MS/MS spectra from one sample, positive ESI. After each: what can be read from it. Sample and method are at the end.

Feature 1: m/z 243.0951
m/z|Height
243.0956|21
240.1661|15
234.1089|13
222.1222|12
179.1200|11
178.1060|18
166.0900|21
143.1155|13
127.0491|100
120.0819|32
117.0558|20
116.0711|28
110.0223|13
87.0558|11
Best ion formula, uncertain: C10H15N2O5+. A better scan would help confirm this. Elutes at 1.2 min.

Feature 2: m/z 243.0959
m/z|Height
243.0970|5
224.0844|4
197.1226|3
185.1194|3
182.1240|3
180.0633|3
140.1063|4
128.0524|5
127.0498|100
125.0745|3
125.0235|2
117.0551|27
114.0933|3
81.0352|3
Likely Thymidine, Cc1cn(C2CC(O)C(CO)O2)c(=O)[nH]c1=O (C10H14N2O5, [M+H]+). Elutes at 1.6 min.
Structure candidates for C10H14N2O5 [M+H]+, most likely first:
- Thymidine, Cc1cn(C2CC(O)C(CO)O2)c(=O)[nH]c1=O (82%)
- CC=C1C(=O)NC(=O)N1C1CC(O)C(CO)O1 (4%)
- other (14%)

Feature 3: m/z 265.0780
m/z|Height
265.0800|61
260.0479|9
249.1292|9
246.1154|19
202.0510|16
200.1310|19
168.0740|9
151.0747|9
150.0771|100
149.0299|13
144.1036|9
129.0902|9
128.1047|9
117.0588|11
Ion C10H14N2NaO5+, likely [M+Na]+ of C10H14N2O5; structure open. This ion alone may not settle the call. Elutes at 1.6 min.

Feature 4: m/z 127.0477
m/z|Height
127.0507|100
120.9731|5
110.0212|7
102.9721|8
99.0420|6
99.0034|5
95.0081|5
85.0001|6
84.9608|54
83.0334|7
Neutral losses: NH3 to 110.0212, C3H6 to 85.0001. Elutes at 1.5 min.

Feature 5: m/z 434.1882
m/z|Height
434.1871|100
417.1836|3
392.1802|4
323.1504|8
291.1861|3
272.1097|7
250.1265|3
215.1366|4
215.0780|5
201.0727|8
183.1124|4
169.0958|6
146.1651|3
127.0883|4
Ion C17H32N5O4S2+, likely [M+H]+ of C17H31N5O4S2; structure open. A better scan would help confirm this. Elutes at 1.6 min.

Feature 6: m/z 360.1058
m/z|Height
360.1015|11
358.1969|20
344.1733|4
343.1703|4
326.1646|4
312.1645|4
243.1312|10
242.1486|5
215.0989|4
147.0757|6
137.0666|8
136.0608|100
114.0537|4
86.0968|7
Tentatively CCOP(=O)(O)OCC1OC(n2cnc3c(N)ncnc32)CC1O or a related isomer (C12H18N5O6P, [M+H]+). A better scan would help confirm this. Elutes at 1.7 min.
Structure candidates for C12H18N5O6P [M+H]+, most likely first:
- CCOP(=O)(O)OCC1OC(n2cnc3c(N)ncnc32)CC1O (36%)
- other (64%)

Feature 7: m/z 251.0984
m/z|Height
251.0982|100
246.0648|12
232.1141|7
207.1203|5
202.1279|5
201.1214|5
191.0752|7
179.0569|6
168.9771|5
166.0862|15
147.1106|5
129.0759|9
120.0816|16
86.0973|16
Unassigned. Elutes at 1.8 min.

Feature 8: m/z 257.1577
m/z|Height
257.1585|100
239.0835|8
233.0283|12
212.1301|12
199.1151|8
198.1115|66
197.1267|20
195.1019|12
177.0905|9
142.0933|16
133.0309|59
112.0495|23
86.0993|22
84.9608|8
Best ion formula, uncertain: C11H21N4O3+. A better scan would help confirm this. Elutes at 1.8 min.

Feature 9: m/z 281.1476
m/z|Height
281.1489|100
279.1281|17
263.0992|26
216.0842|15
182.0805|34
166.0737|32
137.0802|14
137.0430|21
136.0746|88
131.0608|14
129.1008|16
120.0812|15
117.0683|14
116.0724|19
The ion is C14H21N2O4+. A better scan would help confirm this. Elutes at 1.7 min.

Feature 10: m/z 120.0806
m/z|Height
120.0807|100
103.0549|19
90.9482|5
Best ion formula, uncertain: C8H10N+. A better scan would help confirm this. Elutes at 1.5 min.

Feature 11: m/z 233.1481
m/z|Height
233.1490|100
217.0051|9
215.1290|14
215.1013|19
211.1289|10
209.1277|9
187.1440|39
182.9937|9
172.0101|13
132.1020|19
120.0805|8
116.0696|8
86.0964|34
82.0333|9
Ion C10H21N2O4+, likely [M+H]+ of C10H20N2O4; structure open. Elutes at 1.6 min.

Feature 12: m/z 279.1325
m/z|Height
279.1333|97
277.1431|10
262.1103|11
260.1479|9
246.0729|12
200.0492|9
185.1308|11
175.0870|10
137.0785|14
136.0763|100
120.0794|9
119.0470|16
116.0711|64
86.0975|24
Fragment formulas: 175.0870 C10H11N2O+, 136.0763 C8H10NO+, 120.0794 C8H10N+, 116.0711 C5H10NO2+. [M+H]+ of C14H18N2O4; probably tyrosyl-proline, NC(Cc1ccc(O)cc1)C(=O)N1CCCC1C(=O)O or a near isomer. Elutes at 1.9 min.
Structure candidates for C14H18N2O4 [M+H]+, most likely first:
- tyrosyl-proline, NC(Cc1ccc(O)cc1)C(=O)N1CCCC1C(=O)O (21%)
- other (79%)

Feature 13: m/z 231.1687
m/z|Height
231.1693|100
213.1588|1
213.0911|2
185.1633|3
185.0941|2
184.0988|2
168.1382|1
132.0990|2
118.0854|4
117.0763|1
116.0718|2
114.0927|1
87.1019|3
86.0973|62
Tentatively H-Ile-Val-OH, CCC(C)C(N)C(=O)NC(C(=O)O)C(C)C or a related isomer (C11H22N2O3, [M+H]+). Elutes at 1.9 min.
Structure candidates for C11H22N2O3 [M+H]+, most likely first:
- H-Ile-Val-OH, CCC(C)C(N)C(=O)NC(C(=O)O)C(C)C (50%)
- Leucylvaline, CC(C)CC(N)C(=O)NC(C(=O)O)C(C)C (6%)
- other (44%)

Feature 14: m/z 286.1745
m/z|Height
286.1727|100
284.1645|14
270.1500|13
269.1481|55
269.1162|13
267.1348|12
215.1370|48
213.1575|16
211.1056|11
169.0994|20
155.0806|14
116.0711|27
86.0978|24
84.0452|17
Best ion formula, uncertain: C13H24N3O4+. A better scan would help confirm this. Elutes at 1.8 min.

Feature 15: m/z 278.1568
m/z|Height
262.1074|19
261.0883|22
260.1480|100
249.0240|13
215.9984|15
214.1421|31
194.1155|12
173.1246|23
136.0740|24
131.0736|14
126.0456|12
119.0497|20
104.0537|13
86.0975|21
Ion C12H24NO6+, likely [M+H]+ of C12H23NO6; structure open. A better scan would help confirm this. Elutes at 1.5 min.

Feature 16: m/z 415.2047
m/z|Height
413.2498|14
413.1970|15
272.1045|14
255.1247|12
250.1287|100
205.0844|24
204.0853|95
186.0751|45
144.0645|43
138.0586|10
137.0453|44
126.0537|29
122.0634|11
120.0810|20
By mass alone: 120.0810 C8H10N+. Possible markers: 120.0810 (phenylalanine immonium). Elutes at 1.3 min.

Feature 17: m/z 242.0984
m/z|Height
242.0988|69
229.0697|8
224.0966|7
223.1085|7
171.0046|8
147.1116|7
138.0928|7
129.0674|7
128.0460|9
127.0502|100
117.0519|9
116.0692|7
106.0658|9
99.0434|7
Tentatively pantothenic acid, CC(C)(CO)C(O)C(=O)NCCC(=O)O (C9H17NO5, [M+Na]+). This ion alone may not settle the call. Elutes at 1.5 min.

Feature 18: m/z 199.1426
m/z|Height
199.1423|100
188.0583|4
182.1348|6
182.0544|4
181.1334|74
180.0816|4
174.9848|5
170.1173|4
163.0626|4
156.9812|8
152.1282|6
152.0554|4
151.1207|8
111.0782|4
Ion C10H19N2O2+, likely [M+H]+ of C10H18N2O2; structure open. A better scan would help confirm this. Elutes at 1.6 min.

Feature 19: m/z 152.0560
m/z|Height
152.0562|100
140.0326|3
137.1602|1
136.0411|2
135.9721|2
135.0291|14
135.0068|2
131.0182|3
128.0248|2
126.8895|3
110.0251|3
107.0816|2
Best ion formula, uncertain: C5H6N5O+. Elutes at 1.3 min.

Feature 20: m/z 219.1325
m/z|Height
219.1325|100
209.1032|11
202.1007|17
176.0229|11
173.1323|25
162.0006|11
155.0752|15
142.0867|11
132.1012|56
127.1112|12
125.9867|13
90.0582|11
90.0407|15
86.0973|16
Best ion formula, uncertain: C9H19N2O4+. Elutes at 1.3 min.

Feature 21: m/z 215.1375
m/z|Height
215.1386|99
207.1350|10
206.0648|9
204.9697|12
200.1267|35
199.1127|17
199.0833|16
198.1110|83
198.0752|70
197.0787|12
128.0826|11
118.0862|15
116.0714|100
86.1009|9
Best ion formula, uncertain: C10H19N2O3+. Elutes at 1.5 min.

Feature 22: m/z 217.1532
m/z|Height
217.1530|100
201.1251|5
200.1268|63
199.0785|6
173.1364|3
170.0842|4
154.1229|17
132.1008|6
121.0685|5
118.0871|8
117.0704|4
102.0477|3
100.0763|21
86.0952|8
Ion C10H21N2O3+, likely [M+H]+ of C10H20N2O3; structure open. A better scan would help confirm this. Elutes at 1.7 min.

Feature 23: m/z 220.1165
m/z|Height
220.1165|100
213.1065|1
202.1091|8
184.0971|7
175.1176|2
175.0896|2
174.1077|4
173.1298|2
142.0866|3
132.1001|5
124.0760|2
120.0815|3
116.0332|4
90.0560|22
The ion is C9H18NO5+. Elutes at 1.6 min.

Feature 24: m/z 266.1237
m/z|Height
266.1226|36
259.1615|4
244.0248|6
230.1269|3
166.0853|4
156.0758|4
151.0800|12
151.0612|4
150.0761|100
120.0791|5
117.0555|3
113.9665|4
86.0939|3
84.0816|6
Best ion formula, uncertain: C11H16N5O3+. A better scan would help confirm this. Elutes at 1.7 min.

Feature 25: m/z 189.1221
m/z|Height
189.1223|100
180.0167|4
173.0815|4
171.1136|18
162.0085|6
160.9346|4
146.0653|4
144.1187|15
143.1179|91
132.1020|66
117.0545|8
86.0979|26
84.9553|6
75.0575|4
[M+H]+ of C8H16N2O3; probably Gly-Leu, CC(C)CC(NC(=O)CN)C(=O)O or a near isomer. A better scan would help confirm this. Elutes at 1.4 min.
Structure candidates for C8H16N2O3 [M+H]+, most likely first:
- Gly-Leu, CC(C)CC(NC(=O)CN)C(=O)O (72%)
- Gly-Ile, CCC(C)C(NC(=O)CN)C(=O)O (3%)
- other (25%)

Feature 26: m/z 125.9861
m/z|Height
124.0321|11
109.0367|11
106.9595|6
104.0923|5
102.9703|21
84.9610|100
Likely calcium adduct ion: CaC3H4NO2+. Elutes at 1.4 min.

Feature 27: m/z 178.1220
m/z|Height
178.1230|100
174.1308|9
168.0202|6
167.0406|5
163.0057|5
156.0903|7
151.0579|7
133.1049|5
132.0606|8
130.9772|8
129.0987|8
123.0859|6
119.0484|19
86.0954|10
Ion C11H16NO+, likely [M+H]+ of C11H15NO; structure open. Elutes at 1.7 min.

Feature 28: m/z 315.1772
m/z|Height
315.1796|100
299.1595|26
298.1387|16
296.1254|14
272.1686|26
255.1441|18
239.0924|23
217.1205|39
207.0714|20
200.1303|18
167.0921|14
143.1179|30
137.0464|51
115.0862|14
By mass alone: 115.0862 C5H11N2O+. Elutes at 1.4 min.

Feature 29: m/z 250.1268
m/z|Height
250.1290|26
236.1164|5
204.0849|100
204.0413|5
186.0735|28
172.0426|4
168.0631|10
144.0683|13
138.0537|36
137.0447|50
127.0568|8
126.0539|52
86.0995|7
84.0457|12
Tentatively CCOC1OC(CO)C(O)C(O)C1NC(C)=O (C10H19NO6, [M+H]+). A better scan would help confirm this. Elutes at 1.4 min.
Structure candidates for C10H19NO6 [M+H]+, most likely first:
- CCOC1OC(CO)C(O)C(O)C1NC(C)=O (61%)
- COC1OC(CO)C(O)C(OC)C1NC(C)=O (3%)
- other (36%)

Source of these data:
Organism: Mus musculus
Mass spectrometer: maXis
Preparation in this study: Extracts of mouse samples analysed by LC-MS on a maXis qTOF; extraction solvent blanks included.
Model: STAM
Genotype: IgHEL transgenic
Dataset: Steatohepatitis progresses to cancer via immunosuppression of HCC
